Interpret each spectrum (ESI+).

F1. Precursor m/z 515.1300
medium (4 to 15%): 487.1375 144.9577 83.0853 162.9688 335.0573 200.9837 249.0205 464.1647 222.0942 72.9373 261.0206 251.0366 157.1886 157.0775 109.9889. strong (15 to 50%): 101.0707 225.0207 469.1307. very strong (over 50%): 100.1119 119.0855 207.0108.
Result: Best ion formula, uncertain: C28H28NaO4S2+. Another ion of the same compound would help confirm this. Retention 5.6 min.

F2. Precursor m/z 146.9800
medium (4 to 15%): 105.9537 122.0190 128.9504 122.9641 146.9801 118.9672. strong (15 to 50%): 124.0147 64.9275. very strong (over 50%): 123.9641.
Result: Reads as inorganic or metal-containing ion. This scan alone may not settle the call. Retention 6.0 min.

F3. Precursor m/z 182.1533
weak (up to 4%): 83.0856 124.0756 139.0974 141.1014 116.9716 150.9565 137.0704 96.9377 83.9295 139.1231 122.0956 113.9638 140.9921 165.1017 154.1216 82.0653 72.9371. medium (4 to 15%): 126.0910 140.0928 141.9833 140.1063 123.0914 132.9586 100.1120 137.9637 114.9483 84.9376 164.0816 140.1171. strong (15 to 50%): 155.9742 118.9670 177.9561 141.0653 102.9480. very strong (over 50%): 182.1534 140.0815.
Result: Best ion formula, uncertain: C11H20NO+. Much of the strong signal is not assigned to this ion. Retention 11.7 min.

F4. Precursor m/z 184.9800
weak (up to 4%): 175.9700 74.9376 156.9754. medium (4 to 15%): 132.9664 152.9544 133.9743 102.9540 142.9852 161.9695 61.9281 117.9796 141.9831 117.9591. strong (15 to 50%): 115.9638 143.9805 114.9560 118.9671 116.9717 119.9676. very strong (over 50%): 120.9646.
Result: Reads as inorganic or metal-containing ion. Retention 11.8 min.

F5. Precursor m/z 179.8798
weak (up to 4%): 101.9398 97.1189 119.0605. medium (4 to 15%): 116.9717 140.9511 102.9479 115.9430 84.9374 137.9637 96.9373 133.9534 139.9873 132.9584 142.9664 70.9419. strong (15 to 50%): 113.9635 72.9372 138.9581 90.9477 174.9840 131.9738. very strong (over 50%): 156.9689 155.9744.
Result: Reads as inorganic or metal-containing ion. Retention 12.2 min.

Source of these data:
Instrument: Q Exactive
Study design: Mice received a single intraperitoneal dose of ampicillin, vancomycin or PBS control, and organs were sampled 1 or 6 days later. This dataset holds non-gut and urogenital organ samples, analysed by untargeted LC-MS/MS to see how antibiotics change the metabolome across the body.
Run type: blank
Data set: ABX 3D Mouse Plates 22-28
